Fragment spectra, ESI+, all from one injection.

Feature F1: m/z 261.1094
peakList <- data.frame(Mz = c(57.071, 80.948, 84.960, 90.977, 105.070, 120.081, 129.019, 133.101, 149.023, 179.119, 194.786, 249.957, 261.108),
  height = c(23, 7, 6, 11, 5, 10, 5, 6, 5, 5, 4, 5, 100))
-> Fragments with one fitting formula: 133.101 C10H13+, 129.019 C5H5O4+, 120.081 C8H10N+, 105.070 C8H9+, 57.071 C4H9+. Often a marker: 120.081 (phenylalanine immonium); isomers are possible. Observed at 7.5 min.

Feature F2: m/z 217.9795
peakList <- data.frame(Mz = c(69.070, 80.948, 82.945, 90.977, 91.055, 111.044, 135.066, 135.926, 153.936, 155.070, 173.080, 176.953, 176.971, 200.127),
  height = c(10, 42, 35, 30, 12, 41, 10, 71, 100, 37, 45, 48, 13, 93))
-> Not annotated. Observed at 7.5 min.

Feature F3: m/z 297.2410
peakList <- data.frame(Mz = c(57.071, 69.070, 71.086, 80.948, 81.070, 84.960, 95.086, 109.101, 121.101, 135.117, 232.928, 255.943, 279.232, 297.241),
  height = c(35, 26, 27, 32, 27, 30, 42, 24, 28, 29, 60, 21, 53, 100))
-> Precursor loses H2O to 279.232. Fragments with one fitting formula: 135.117 C10H15+, 121.101 C9H13+, 109.101 C8H13+, 95.086 C7H11+, 81.070 C6H9+, 71.086 C5H11+, 69.070 C5H9+, 57.071 C4H9+. Observed at 7.5 min.

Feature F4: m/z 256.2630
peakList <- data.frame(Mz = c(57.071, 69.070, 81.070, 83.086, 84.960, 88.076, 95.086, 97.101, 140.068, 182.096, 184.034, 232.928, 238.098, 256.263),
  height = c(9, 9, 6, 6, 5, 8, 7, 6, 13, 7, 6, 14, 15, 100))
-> Tentative composition C16H34NO+. Observed at 7.5 min.

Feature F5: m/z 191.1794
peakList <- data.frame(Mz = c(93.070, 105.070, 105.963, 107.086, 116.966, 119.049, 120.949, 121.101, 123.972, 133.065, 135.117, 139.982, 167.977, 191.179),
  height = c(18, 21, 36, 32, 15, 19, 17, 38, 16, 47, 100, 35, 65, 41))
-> Ion formula C14H23+; adduct and structure open. Observed at 7.6 min.

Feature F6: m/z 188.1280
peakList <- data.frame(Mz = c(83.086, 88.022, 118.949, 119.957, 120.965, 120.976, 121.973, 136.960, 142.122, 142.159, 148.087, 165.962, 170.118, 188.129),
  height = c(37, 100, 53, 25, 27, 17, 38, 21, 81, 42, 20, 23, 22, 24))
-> C9H18NO3+; most likely C9H17NO3 as [M+H]+. No structure assigned. Some main peaks are unassigned, so the spectrum may be mixed. Observed at 7.6 min.

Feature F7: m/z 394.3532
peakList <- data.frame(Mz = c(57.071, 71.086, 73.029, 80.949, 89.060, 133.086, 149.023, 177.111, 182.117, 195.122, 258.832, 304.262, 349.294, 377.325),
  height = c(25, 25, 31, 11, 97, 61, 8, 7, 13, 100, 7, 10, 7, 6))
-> Fragments with one fitting formula: 133.086 C6H13O3+, 89.060 C4H9O2+, 73.029 C3H5O2+, 71.086 C5H11+, 57.071 C4H9+. Often a marker: 133.086 (polyethylene glycol unit), 89.060 (polyethylene glycol unit); isomers are possible. Observed at 7.6 min.

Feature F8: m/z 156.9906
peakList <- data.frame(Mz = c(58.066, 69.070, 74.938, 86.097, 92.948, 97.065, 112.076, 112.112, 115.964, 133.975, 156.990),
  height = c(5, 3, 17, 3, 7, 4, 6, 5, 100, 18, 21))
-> Reads as inorganic or metal-containing ion. Estimated probability 0.80. Observed at 7.6 min.

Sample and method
Instrument: Q Exactive
This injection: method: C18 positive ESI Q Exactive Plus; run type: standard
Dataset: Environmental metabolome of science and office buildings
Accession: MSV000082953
